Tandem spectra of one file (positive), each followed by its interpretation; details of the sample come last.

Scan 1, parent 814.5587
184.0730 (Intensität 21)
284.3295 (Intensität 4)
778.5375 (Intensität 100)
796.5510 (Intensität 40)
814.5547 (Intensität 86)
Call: Losses from the precursor: H2O to 796.5510, 2 H2O to 778.5375. Eluted at 2.2 min.

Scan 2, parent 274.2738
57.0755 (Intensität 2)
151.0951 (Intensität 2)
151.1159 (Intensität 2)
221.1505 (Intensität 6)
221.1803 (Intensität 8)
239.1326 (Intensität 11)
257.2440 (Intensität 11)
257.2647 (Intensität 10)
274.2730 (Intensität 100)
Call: Tentative composition C16H36NO2+. Eluted at 2.2 min.

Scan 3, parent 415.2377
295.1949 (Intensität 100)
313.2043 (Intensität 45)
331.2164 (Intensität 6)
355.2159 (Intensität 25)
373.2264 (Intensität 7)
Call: Losses from the precursor: C2H4O2 to 355.2159. Tentative formulas, best first: C27H31N2O2+, score 0.56; C18H41O6P2+, score 0.14. Top candidate: [M+H]+ of C27H30N2O2. Assuming C27H31N2O2+: main product ions: 373.2264 C25H29N2O+, 355.2159 C25H27N2+, 331.2164 C23H27N2+. Eluted at 2.3 min.

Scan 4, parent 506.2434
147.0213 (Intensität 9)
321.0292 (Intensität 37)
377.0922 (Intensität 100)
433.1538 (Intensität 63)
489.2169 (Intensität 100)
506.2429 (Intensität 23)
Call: Likely formula C23H38O7P2 ([M+NH4]+, ion C23H42NO7P2+). Confidence 0.81. Eluted at 2.3 min.
Peak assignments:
147.0213 = C5H8O3P+
321.0292 = C11H15O7P2+ loss of C12H27N
377.0922 = C15H23O7P2+ loss of C8H19N
433.1538 = C19H31O7P2+ loss of C4H11N
489.2169 = C23H39O7P2+ loss of NH3
506.2429 = C23H42NO7P2+ precursor
Structure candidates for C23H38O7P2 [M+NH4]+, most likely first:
CC(C)(C)c1cc(C(C)(C)C)c(OP2OCC3(CO2)COP(=O)(O)OC3)c(C(C)(C)C)c1 (in silico), p=0.18
other, p=0.82

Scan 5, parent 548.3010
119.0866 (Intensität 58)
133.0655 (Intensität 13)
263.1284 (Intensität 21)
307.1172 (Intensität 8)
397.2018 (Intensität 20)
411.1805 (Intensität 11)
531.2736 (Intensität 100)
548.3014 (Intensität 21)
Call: Likely formula C33H38O6 ([M+NH4]+, ion C33H42NO6+). Confidence 0.90. Eluted at 2.3 min.
Peak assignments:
119.0866 = C9H11+
133.0655 = C9H9O+
263.1284 = C15H19O4+
307.1172 = C16H19O6+
397.2018 = C24H29O5+ loss of C9H13NO
411.1805 = C24H27O6+ loss of C9H15N
531.2736 = C33H39O6+ loss of NH3
548.3014 = C33H42NO6+ precursor

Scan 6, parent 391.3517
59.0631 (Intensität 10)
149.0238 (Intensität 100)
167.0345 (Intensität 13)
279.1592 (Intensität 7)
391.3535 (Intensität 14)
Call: Tentative composition C21H47N2O4+. This ion alone may not settle the call. Eluted at 2.3 min.

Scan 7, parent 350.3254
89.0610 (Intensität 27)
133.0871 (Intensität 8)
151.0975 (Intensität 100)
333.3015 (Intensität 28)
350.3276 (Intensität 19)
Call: [M+NH4]+ of C19H40O4; a weak lead is 2-[2-(2-tridecoxyethoxy)ethoxy]ethanol, CCCCCCCCCCCCCOCCOCCOCCO or something close to it. Likely class: Organooxygen compounds. Confidence 0.51. Eluted at 2.3 min.
Peak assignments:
151.0975 = C6H15O4+ loss of C13H29N
333.3015 = C19H41O4+ loss of NH3
350.3276 = C19H44NO4+ precursor
Structure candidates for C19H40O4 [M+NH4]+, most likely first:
2-[2-(2-tridecoxyethoxy)ethoxy]ethanol, CCCCCCCCCCCCCOCCOCCOCCO, p=0.51
other, p=0.49

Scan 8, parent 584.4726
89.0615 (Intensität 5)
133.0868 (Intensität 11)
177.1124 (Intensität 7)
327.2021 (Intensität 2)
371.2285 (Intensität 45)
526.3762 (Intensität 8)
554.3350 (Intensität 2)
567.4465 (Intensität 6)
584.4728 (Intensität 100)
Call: [M+NH4]+ of C30H62O9; a weak lead is CCCCCCCCCCCCCCOCCOCCOCCOCCOCCOCCOCCOCCO or something close to it. Confidence 0.51. Eluted at 2.4 min.
Peak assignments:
133.0868 = C6H13O3+
177.1124 = C8H17O4+
327.2021 = C14H31O8+
371.2285 = C16H35O9+
567.4465 = C30H63O9+ loss of NH3
584.4728 = C30H66NO9+ precursor
Structure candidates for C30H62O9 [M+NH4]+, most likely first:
CCCCCCCCCCCCCCOCCOCCOCCOCCOCCOCCOCCOCCO, p=0.39
CCCCCCCCCCCCC(C)OCCOCCOCCOCCOCCOCCOCCOCCO (in silico), p=0.05
other, p=0.56

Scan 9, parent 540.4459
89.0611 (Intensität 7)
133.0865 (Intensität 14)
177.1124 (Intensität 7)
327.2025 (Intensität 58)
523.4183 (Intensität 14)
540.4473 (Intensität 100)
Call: Likely formula C28H58O8 ([M+NH4]+, ion C28H62NO8+). Confidence 0.87. Eluted at 2.5 min.
Peak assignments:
327.2025 = C14H31O8+
523.4183 = C28H59O8+ loss of NH3
540.4473 = C28H62NO8+ precursor
Structure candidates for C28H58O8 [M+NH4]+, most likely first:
CCCCCCCCCCCCCCOCCOCCOCCOCCOCCOCCOCCO, p=0.26
CCCCCCCCCCCCC(C)OCCOCCOCCOCCOCCOCCOCCO (in silico), p=0.06
other, p=0.68

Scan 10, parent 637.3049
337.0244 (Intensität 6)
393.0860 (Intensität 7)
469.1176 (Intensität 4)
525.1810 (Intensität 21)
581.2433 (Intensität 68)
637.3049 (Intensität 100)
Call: Tentative composition C33H51O8P2+. This ion alone may not settle the call. Confidence 0.76. Eluted at 2.6 min.
Peak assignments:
337.0244 = C11H15O8P2+
393.0860 = C15H23O8P2+
469.1176 = C21H27O8P2+ loss of C12H24
525.1810 = C25H35O8P2+ loss of C8H16
581.2433 = C29H43O8P2+ loss of C4H8
637.3049 = C33H51O8P2+ precursor

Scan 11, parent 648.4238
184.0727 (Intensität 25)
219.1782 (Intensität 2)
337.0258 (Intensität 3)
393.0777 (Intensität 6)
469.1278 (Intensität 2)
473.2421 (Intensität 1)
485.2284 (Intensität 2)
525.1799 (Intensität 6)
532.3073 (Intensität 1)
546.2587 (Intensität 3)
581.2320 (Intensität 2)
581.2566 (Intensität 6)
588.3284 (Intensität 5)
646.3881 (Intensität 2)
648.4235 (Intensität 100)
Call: Tentative composition C33H63NO9P+. Eluted at 2.6 min.

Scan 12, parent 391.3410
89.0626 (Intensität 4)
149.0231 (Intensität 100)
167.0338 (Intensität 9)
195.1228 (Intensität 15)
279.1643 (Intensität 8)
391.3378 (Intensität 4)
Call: Ion formula C22H47O5+; adduct and structure open. This ion alone may not settle the call. Eluted at 2.7 min.

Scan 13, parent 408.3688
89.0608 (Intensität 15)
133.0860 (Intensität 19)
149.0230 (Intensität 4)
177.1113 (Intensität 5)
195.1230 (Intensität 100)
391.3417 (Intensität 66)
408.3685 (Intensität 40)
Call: [M+NH4]+ of C22H46O5; a weak lead is 2-[2-[2-(2-tetradecoxyethoxy)ethoxy]ethoxy]ethanol, CCCCCCCCCCCCCCOCCOCCOCCOCCO or something close to it. Likely class: Organooxygen compounds. Confidence 0.51. Eluted at 2.7 min.
Peak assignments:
195.1230 = C8H19O5+
391.3417 = C22H47O5+ loss of NH3
408.3685 = C22H50NO5+ precursor
Structure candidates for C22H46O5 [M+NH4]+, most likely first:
2-[2-[2-(2-tetradecoxyethoxy)ethoxy]ethoxy]ethanol, CCCCCCCCCCCCCCOCCOCCOCCOCCO, p=0.51
other, p=0.49

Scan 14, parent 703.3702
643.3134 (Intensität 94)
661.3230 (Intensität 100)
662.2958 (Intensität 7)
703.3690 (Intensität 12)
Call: Losses from the precursor: C3H6 to 661.3230. Tentative formulas, best first: C38H55O12+, score 0.08. Eluted at 2.7 min.

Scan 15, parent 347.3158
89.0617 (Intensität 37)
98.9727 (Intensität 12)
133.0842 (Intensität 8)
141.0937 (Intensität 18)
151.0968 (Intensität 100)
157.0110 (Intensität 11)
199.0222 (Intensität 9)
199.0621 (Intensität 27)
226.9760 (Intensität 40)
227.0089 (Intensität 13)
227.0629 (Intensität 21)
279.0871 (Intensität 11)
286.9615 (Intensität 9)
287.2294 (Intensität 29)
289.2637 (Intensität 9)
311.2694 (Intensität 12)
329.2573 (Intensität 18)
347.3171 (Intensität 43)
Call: [M+H]+ of C20H42O4; a weak lead is 2-[2-(2-tetradecoxyethoxy)ethoxy]ethanol, CCCCCCCCCCCCCCOCCOCCOCCO or something close to it. Eluted at 2.8 min.

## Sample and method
Organism: Rattus norvegicus
Time: 52 weeks of diet
Feeding state: Fed
Material: plasma
Method: reversed phase LC-QTOF
Genotype: low capacity runner
Treatment: caloric restriction 40%
Title: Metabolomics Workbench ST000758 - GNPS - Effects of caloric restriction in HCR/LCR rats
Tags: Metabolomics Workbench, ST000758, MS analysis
